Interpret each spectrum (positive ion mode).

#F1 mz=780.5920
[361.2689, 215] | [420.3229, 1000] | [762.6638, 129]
Composition C45H83NO7P+; not identified further. tR 23.3 min.

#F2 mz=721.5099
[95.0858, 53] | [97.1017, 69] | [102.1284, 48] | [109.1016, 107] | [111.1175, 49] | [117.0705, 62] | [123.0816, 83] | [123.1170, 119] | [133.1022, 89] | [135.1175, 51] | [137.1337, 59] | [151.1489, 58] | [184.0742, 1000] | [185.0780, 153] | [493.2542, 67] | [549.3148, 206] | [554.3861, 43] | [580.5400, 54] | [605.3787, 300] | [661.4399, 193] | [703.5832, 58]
Fragments with one fitting formula: 151.1489 C11H19+, 137.1337 C10H17+, 135.1175 C10H15+, 133.1022 C10H13+, 123.1170 C9H15+, 117.0705 C9H9+, 109.1016 C8H13+, 97.1017 C7H13+, 95.0858 C7H11+. Formula: undetermined. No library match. tR 23.1 min.

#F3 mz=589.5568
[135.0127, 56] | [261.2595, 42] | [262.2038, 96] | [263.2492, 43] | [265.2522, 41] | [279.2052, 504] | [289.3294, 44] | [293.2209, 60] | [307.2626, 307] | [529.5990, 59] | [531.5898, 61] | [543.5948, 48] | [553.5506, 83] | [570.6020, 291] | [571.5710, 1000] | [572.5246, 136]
Composition C39H73O3+; not identified further. A better scan would help confirm this. Much of the strong signal is not assigned to this ion. tR 23.4 min.

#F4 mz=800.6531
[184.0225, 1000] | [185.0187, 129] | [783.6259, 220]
Ion formula probably C46H91NO7P+. A better scan would help confirm this. tR 23.1 min.

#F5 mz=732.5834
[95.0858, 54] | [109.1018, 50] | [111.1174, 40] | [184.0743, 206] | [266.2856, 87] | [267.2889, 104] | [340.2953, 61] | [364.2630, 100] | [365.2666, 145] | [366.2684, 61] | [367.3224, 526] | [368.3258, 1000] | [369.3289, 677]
Ion formula probably C41H81NO7P+. The selected precursor is its M+2 isotope peak. tR 23.2 min.

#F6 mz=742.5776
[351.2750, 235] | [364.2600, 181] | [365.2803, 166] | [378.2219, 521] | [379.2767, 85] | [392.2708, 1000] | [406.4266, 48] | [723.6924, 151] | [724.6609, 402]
Ion formula probably C42H81NO7P+. A better scan would help confirm this. tR 23.1 min.

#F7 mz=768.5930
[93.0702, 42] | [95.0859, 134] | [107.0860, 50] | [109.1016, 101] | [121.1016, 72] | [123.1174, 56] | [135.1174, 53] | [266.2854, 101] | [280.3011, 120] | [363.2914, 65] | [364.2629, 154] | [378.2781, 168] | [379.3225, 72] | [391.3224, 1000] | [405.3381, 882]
Ion formula probably C44H83NO7P+. Class: Glycerophospholipids. tR 23.1 min.
Annotated peaks: 405.3381 C26H45O3+; 391.3224 C25H43O3+; 379.3225 C24H43O3+; 378.2781 C19H41NO4P+; 364.2629 C18H39NO4P+; 363.2914 C23H39O3+; 280.3011 C19H38N+; 266.2854 C18H36N+; 135.1174 C10H15+; 123.1174 C9H15+; 121.1016 C9H13+; 109.1016 C8H13+; 107.0860 C8H11+; 95.0859 C7H11+; 93.0702 C7H9+

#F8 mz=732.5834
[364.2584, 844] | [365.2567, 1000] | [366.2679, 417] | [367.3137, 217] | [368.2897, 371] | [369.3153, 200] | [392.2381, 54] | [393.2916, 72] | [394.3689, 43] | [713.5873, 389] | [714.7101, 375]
Ion formula probably C41H81NO7P+. The selected precursor is its M+2 isotope peak. tR 23.2 min.

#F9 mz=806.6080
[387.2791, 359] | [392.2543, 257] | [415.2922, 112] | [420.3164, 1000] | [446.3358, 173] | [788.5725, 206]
Probably PE 42:4, C47H86NO8P, as [M+H-H2O]+. tR 23.3 min.
Annotated peaks: 788.5725 C47H81O7P+•; 387.2791 C24H37NO3+•

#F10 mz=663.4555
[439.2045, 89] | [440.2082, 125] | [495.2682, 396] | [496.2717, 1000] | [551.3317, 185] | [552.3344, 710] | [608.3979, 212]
Composition C42H64O4P+; not identified further. A better scan would help confirm this. tR 23.3 min.

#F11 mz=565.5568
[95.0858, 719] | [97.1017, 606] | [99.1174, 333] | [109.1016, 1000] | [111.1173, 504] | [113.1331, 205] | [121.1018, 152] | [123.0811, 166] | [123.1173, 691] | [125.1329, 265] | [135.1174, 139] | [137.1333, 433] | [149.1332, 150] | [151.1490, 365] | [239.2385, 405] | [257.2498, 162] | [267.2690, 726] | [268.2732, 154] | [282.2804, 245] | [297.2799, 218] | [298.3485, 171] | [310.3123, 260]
Tentative formulas, best first: C37H73O3+ (score 0.78, explains 81%). If right, neutral C37H72O3, [M+H]+. Assuming C37H73O3+: fragment formulas: 297.2799 C19H37O2+, 267.2690 C18H35O+, 239.2385 C16H31O+, 151.1490 C11H19+, 149.1332 C11H17+, 137.1333 C10H17+, 135.1174 C10H15+, 125.1329 C9H17+, 123.1173 C9H15+, 123.0811 C8H11O+, 121.1018 C9H13+, 113.1331 C8H17+, 111.1173 C8H15+, 109.1016 C8H13+, 99.1174 C7H15+, 97.1017 C7H13+, 95.0858 C7H11+. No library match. tR 23.3 min.

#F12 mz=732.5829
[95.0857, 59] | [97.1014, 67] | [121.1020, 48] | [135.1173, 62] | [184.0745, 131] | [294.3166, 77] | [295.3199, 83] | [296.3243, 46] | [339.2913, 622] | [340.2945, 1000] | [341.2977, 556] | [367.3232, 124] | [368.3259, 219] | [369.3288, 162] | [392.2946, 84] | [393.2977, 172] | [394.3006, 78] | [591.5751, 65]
Ion formula probably C41H81NO7P+. The selected precursor is its M+2 isotope peak. tR 23.3 min.

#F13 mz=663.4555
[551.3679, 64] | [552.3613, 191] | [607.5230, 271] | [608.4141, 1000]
[M+H]+ of C42H63O4P, probably Tris(2,4-di-tert-butylphenyl)phosphate, CC(C)(C)c1ccc(OP(=O)(Oc2ccc(C(C)(C)C)cc2C(C)(C)C)Oc2ccc(C(C)(C)C)cc2C(C)(C)C)c(C(C)(C)C)c1. Class: Organic phosphoric acids and derivatives. A better scan would help confirm this. tR 23.4 min.
Annotated peaks: 551.3679 C35H52O3P+ (C7H12O lost)
Candidates for C42H63O4P [M+H]+, with the chance of each: Tris(2,4-di-tert-butylphenyl)phosphate, CC(C)(C)c1ccc(OP(=O)(Oc2ccc(C(C)(C)C)cc2C(C)(C)C)Oc2ccc(C(C)(C)C)cc2C(C)(C)C)c(C(C)(C)C)c1: 0.78; other: 0.22

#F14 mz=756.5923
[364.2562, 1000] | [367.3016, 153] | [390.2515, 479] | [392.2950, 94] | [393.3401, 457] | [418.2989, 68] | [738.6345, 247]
Composition C43H83NO7P+; not identified further. Much of the strong signal is not assigned to this ion. tR 23.3 min.

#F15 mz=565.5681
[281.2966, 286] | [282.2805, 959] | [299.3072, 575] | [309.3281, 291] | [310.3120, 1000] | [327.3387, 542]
[M+H]+ of C36H72N2O2; probably N-[2-(hexadecanoylamino)ethyl]octadecanamide, CCCCCCCCCCCCCCCCCC(=O)NCCNC(=O)CCCCCCCCCCCCCCC or a near isomer. Class: Fatty Acyls. tR 23.1 min.
Annotated peaks: 327.3387 C20H43N2O+; 310.3120 C20H40NO+; 309.3281 C20H41N2+; 299.3072 C18H39N2O+; 282.2805 C18H36NO+; 281.2966 C18H37N2+
Candidates for C36H72N2O2 [M+H]+, with the chance of each: N-[2-(hexadecanoylamino)ethyl]octadecanamide, CCCCCCCCCCCCCCCCCC(=O)NCCNC(=O)CCCCCCCCCCCCCCC: 0.73; other: 0.27

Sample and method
Sample origin: Homo sapiens
Mass spectrometer: LTQ Orbitrap Velos
Study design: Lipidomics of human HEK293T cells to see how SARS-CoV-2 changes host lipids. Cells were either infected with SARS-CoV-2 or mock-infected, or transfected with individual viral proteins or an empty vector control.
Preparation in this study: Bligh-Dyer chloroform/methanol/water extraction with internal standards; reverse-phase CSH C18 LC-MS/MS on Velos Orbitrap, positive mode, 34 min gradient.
Sample metadata: treatment: SARS-CoV-2 infection (USA-WA1/2020); strain: HEK293T-ACE2; time: 24 h; material: cells
Dataset: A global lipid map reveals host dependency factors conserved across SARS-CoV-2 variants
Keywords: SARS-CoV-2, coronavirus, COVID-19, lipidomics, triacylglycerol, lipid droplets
